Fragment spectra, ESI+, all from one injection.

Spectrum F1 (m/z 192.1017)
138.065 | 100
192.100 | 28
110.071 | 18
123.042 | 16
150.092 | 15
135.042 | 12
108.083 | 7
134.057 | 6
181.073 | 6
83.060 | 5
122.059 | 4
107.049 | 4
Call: Best ion formula, uncertain: C11H14NO2+. This spectrum alone may not be enough to confirm it. Much of the strong signal is not assigned to this ion. Retention time: 2.6 min.

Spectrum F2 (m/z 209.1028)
152.081 | 100 = C7H10N3O+ (loss of C2H3NO)
124.087 | 29 = C6H10N3+ (loss of C3H3NO2)
209.102 | 25 = precursor
137.058 | 18 = C6H7N3O+•
83.061 | 10 = C4H7N2+
125.088 | 2
Call: [M+H]+ of C9H12N4O2; best candidate, uncertain: 8-methylcaffeine, Cc1nc2c(c(=O)n(C)c(=O)n2C)n1C. Class: Imidazopyrimidines. Retention time: 3.1 min.
Possible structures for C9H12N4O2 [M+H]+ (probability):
65% 8-methylcaffeine, Cc1nc2c(c(=O)n(C)c(=O)n2C)n1C
35% not listed

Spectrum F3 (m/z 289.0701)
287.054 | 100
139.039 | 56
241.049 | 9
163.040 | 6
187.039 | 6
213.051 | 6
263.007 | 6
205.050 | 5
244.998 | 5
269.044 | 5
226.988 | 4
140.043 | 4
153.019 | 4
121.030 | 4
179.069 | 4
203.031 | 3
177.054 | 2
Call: Ion C15H13O6+, likely [M+H]+ of C15H12O6; structure open. Retention time: 3.4 min.

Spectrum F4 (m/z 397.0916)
337.071 | 100 = C19H13O6+ (loss of C2H4O2)
397.093 | 61 = precursor
309.074 | 59 = C18H13O5+ (loss of C3H4O3)
338.074 | 19
310.078 | 14
308.068 | 13 = C18H12O5+•
367.081 | 12 = C20H15O7+ (loss of CH2O)
281.081 | 9 = C17H13O4+
321.074 | 7 = C19H13O5+ (loss of C2H4O3)
307.060 | 6 = C18H11O5+ (loss of C3H6O3)
351.085 | 4 = C20H15O6+ (loss of CH2O2)
323.089 | 4 = C19H15O5+ (loss of C2H2O3)
247.058 | 3
279.062 | 3
339.074 | 3
283.062 | 3
Call: Ion C21H17O8+, likely [M+H]+ of C21H16O8; structure open. Retention time: 4.1 min.
Possible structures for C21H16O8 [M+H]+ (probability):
8% COC(=O)C(O)c1c(-c2ccc(OC)cc2)oc2c(O)c3oc(=O)ccc3cc12 (in silico)
4% COC(=O)Cc1cc2c(c3oc(C)cc(=O)c13)C(=O)C1C(O)=CC(O)=CC1C2=O
88% not listed

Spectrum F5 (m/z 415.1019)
415.103 | 100 = precursor
295.059 | 23 = C17H11O5+
297.072 | 13 = C17H13O5+
283.061 | 11
299.055 | 10 = C16H11O6+
337.073 | 9
121.029 | 8 = C7H5O2+
153.015 | 8
219.027 | 8 = C11H7O5+
309.077 | 7 = C18H13O5+
167.070 | 6 = C9H11O3+
285.077 | 6
413.213 | 6
217.041 | 6
165.019 | 6
231.027 | 6 = C12H7O5+
298.074 | 5
261.038 | 5 = C13H9O6+
338.070 | 4
233.076 | 4
279.047 | 4 = C13H11O7+
Call: Ion C21H19O9+, likely [M+H]+ of C21H18O9; structure open. Retention time: 4.2 min.
Possible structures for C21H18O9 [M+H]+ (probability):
7% Pinnatifinoside A, O=c1cc(-c2ccc(O)cc2)oc2c3c(cc(O)c12)OCC31OC(CO)C(O)C1O
6% O=c1cc(-c2ccc(O)cc2)oc2c3c(cc(O)c12)OC1C3OC(CO)C(O)C1O
4% chafuroside A, O=c1cc(-c2ccc(O)cc2)oc2cc3c(c(O)c12)C1OC(CO)C(O)C(O)C1O3
83% not listed

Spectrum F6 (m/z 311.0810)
156.076 | 100 = C6H10N3O2+ from *Nc1cc(OC)nc(OC)n1
156.011 | 37 = C6H6NO2S+ from *S(=O)(=O)c1ccc(N)cc1
108.044 | 33 = C6H6NO+
311.081 | 22 = precursor
245.103 | 13 = C12H13N4O2+ (loss of H2O2S)
154.061 | 11 = C6H8N3O2+ from *Nc1cc(OC)nc(OC)n1
218.022 | 9 = C6H8N3O4S+ from *S(=O)(=O)Nc1cc(OC)nc(OC)n1
173.058 | 8
155.068 | 8
92.050 | 7 = C6H6N+ from *c1ccc(N)cc1
157.079 | 5
230.080 | 5
141.052 | 5
127.050 | 4
157.048 | 2
Call: [M+H]+ of C12H14N4O4S, probably Sulfadimethoxine, COc1cc(NS(=O)(=O)c2ccc(N)cc2)nc(OC)n1. Retention time: 4.3 min.
Possible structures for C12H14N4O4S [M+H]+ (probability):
79% Sulfadimethoxine, COc1cc(NS(=O)(=O)c2ccc(N)cc2)nc(OC)n1
9% sulphamoprine, COc1cc(OC)nc(NS(=O)(=O)c2ccc(N)cc2)n1
5% Sulfadoxine, COc1ncnc(NS(=O)(=O)c2ccc(N)cc2)c1OC
7% not listed

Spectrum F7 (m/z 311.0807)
156.076 | 100 = C6H10N3O2+ from *Nc1cc(OC)nc(OC)n1
108.044 | 36 = C6H6NO+
156.011 | 35 = C6H6NO2S+ from *S(=O)(=O)c1ccc(N)cc1
311.081 | 17 = precursor
245.103 | 12 = C12H13N4O2+ (loss of H2O2S)
154.061 | 12 = C6H8N3O2+ from *Nc1cc(OC)nc(OC)n1
92.050 | 9 = C6H6N+ from *c1ccc(N)cc1
173.058 | 8
218.022 | 8 = C6H8N3O4S+ from *S(=O)(=O)Nc1cc(OC)nc(OC)n1
155.068 | 7
157.079 | 5
141.053 | 5
230.079 | 4
127.050 | 3
157.048 | 3
Call: [M+H]+ of C12H14N4O4S, probably Sulfadimethoxine, COc1cc(NS(=O)(=O)c2ccc(N)cc2)nc(OC)n1. Retention time: 4.3 min.
Possible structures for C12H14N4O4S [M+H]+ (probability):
79% Sulfadimethoxine, COc1cc(NS(=O)(=O)c2ccc(N)cc2)nc(OC)n1
9% sulphamoprine, COc1cc(OC)nc(NS(=O)(=O)c2ccc(N)cc2)n1
5% Sulfadoxine, COc1ncnc(NS(=O)(=O)c2ccc(N)cc2)c1OC
7% not listed

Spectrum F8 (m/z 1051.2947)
147.043 | 100 = C9H7O2+
309.096 | 68 = C15H17O7+
303.050 | 57 = C15H11O7+
291.087 | 14 = C15H15O6+
310.101 | 14
145.049 | 11 = C6H9O4+
148.048 | 11
165.053 | 10 = C9H9O3+
304.052 | 10
127.039 | 6 = C6H7O3+
261.075 | 5 = C14H13O5+
441.139 | 5 = C20H25O11+
279.090 | 5
129.053 | 4
163.059 | 4
293.099 | 3
133.047 | 3
292.091 | 3
115.040 | 2
97.030 | 2
442.137 | 2
85.029 | 2
179.051 | 2
225.076 | 2
Call: Ion C47H55O27+, likely [M+H]+ of C47H54O27; structure open. Retention time: 4.4 min.
Possible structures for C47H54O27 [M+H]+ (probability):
11% Camelliquercetiside A, CC1OC(OCC2OC(Oc3c(-c4ccc(O)c(O)c4)oc4cc(O)cc(O)c4c3=O)C(OC(=O)C=Cc3ccc(O)cc3)C(OC3OCC(O)C(O)C3O)C2O)C(O)C(OC2OC(CO)C(O)C(O)C2O)C1O
89% not listed

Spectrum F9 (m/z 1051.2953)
147.044 | 100 = C9H7O2+
309.095 | 58 = C15H17O7+
303.047 | 46 = C15H11O7+
433.113 | 19 = C21H21O10+
291.084 | 16 = C15H15O6+
310.097 | 14
145.050 | 13 = C6H9O4+
304.052 | 9
287.054 | 8 = C15H11O6+
434.114 | 8
165.051 | 7
148.047 | 7
163.056 | 7
85.029 | 6 = C4H5O2+
127.041 | 5
611.143 | 5 = C23H31O19+
292.090 | 5
129.055 | 4
455.155 | 4
Call: Ion C47H55O27+, likely [M+H]+ of C47H54O27; structure open. Retention time: 4.4 min.
Possible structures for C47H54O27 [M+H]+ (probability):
11% Camelliquercetiside A, CC1OC(OCC2OC(Oc3c(-c4ccc(O)c(O)c4)oc4cc(O)cc(O)c4c3=O)C(OC(=O)C=Cc3ccc(O)cc3)C(OC3OCC(O)C(O)C3O)C2O)C(O)C(OC2OC(CO)C(O)C(O)C2O)C1O
89% not listed

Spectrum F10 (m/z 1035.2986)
147.044 | 100 = C9H7O2+
309.097 | 57 = C15H17O7+
287.054 | 50 = C15H11O6+
291.086 | 15 = C15H15O6+
310.100 | 13
145.049 | 10 = C6H9O4+
148.047 | 10
165.055 | 8
85.028 | 7 = C4H5O2+
288.058 | 7
127.038 | 7 = C6H7O3+
279.084 | 5 = C14H15O6+
133.047 | 4
261.074 | 4
163.061 | 3
441.140 | 3
292.088 | 3
129.055 | 2
115.037 | 2
Call: [M+H]+ of C47H54O26; a weak lead is CC1OC(OCC2OC(Oc3c(-c4ccc(O)cc4)oc4cc(O)cc(O)c4c3=O)C(OC(=O)C=Cc3ccc(O)cc3)C(OC3OCC(O)C(O)C3O)C2O)C(O)C(OC2OC(CO)C(O)C(O)C2O)C1O or something close to it. Retention time: 4.5 min.
Possible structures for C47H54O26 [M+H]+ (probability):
40% CC1OC(OCC2OC(Oc3c(-c4ccc(O)cc4)oc4cc(O)cc(O)c4c3=O)C(OC(=O)C=Cc3ccc(O)cc3)C(OC3OCC(O)C(O)C3O)C2O)C(O)C(OC2OC(CO)C(O)C(O)C2O)C1O
4% CC1OC(OCC2OC(Oc3c(-c4ccc(O)cc4)oc4cc(O)cc(O)c4c3=O)C(OC(=O)C=Cc3ccc(O)cc3)C(OC3OC(CO)C(O)C(O)C3O)C2O)C(O)C(OC2OCC(O)C(O)C2O)C1O (in silico)
56% not listed

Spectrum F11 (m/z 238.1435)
178.123 | 100 = C11H16NO+ (loss of C2H4O2)
136.111 | 35 = C9H14N+
148.075 | 23 = C9H10NO+ (loss of C4H10O2)
109.065 | 11 = C7H9O+
150.128 | 10 = C10H16N+ (loss of C3H4O3)
238.144 | 10 = precursor
108.082 | 9
91.054 | 8 = C7H7+
149.081 | 8
119.085 | 8 = C9H11+
162.090 | 7 = C10H12NO+ (loss of C3H8O2)
107.080 | 5
179.125 | 5
109.099 | 4
Call: Ion C13H20NO3+, likely [M+H]+ of C13H19NO3; structure open. Retention time: 5.5 min.

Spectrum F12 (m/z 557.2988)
313.274 | 100 = C19H37O3+
239.236 | 66 = C16H31O+
314.276 | 25
257.248 | 15 = C16H33O2+
240.239 | 14
95.086 | 10 = C7H11+
123.115 | 9
331.282 | 8 = C19H39O4+
109.102 | 7
221.227 | 6 = C16H29+
137.132 | 4 = C10H17+
191.000 | 4 = C6H7O5S+
258.249 | 4
85.102 | 4
151.146 | 3
127.035 | 3
275.258 | 3
83.085 | 3
71.087 | 3
97.100 | 3
81.070 | 3
315.284 | 2
139.148 | 2
557.307 | 2
555.355 | 2
98.103 | 2
109.026 | 2
Call: Tentatively the lipid SQMG 16:0 (C25H48O11S, [M+H]+). Retention time: 6.9 min.

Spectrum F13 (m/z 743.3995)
483.367 | 100 = C28H51O6+
484.369 | 35
189.110 | 10 = C9H17O4+
171.100 | 9 = C9H15O3+
313.270 | 8 = C19H37O3+
227.127 | 7 = C12H19O4+
485.378 | 7
239.236 | 6 = C16H31O+
125.095 | 5 = C8H13O+
143.106 | 3
245.141 | 3
Call: Tentatively the lipid PI 25:1;O2 (C34H63O15P, [M+H]+). Retention time: 7.2 min.

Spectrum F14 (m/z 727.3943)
227.127 | 100 = C12H19O4+
313.274 | 99 = C19H37O3+
245.138 | 86 = C12H21O5+
189.111 | 39 = C9H17O4+
483.369 | 38 = C28H51O6+
125.095 | 24 = C8H13O+
484.368 | 19 = C32H52OS+•
171.102 | 18 = C9H15O3+
228.133 | 16
314.274 | 16
246.139 | 13
239.234 | 11 = C16H31O+
453.143 | 11 = C18H29O11S+
97.101 | 10 = C7H13+
539.284 | 7 = C25H47O10S+
471.151 | 6 = C18H31O12S+
191.000 | 6 = C6H7O5S+
190.115 | 5
540.280 | 5
153.093 | 4
Call: Tentatively the lipid SQDG 25:1;O2 (C34H62O14S, [M+H]+). Retention time: 7.4 min.

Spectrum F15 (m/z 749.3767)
523.358 | 100
524.363 | 36
749.383 | 14
285.131 | 13
353.269 | 13 = C21H37O4+
525.368 | 10
579.290 | 8
731.368 | 6
505.348 | 5
575.506 | 4
732.359 | 4
211.097 | 3
Call: Tentatively the lipid SQDG 25:1;O2 (C34H62O14S, [M+Na]+). This ion alone may not settle the call. Retention time: 7.5 min.

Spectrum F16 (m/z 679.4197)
679.418 | 100 = precursor
619.397 | 22
620.401 | 10
184.073 | 3 = C9H12O4+•
Call: Best ion formula, uncertain: C39H60NaO8+. Retention time: 8.3 min.

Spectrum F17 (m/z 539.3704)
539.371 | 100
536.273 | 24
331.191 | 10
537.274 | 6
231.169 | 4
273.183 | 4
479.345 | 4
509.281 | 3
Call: Best ion formula, uncertain: C32H52NaO5+. This ion alone may not settle the call. Retention time: 9.0 min.

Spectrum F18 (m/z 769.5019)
195.002 | 100 = C3H9NaO6P+
184.070 | 22
769.498 | 18 = precursor
597.487 | 16
575.509 | 11
598.484 | 10
576.500 | 5
595.476 | 4
196.012 | 4
Call: Ion C40H75NaO10P+, likely [M+Na]+ of C40H75O10P; structure open. Retention time: 9.5 min.

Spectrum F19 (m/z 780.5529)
780.552 | 100 = precursor
146.982 | 87 = C2H5NaO4P+
597.484 | 82
721.479 | 71 = C39H71NaO8P+ (loss of C3H9N)
722.481 | 45 = C39H72NaO8P+•
575.503 | 38
598.490 | 31
184.072 | 28
576.507 | 18
465.239 | 7 = C23H39NaO6P+
723.490 | 6 = C39H73NaO8P+ (loss of C3H7N)
599.488 | 5
164.993 | 4 = C2H7NaO5P+
502.322 | 4 = C24H50NNaO6P+
577.519 | 3
86.099 | 3
123.116 | 3
263.238 | 3
441.237 | 3
777.573 | 2
Call: Tentatively the lipid PC 34:2 (C42H80NO8P, [M+Na]+). Retention time: 9.8 min.

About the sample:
Species: Camellia sinensis
Acquired on: maXis
Study design: Untargeted LC-MS/MS metabolomics of commercial tea products (green, black, white, oolong, pu'er, matcha), comparing tea brewed in hot water for different times with ethanol-extracted dry tea leaves. Designed as a food metabolomics class project.
Run details: strain: Oolong tea; brand: Allegro; material: dry tea leaves; treatment: no brewing (dry leaves); method: C18 RP-UHPLC, maXis Impact HD, ESI positive; extract: ethanol-water (19:1)
Project: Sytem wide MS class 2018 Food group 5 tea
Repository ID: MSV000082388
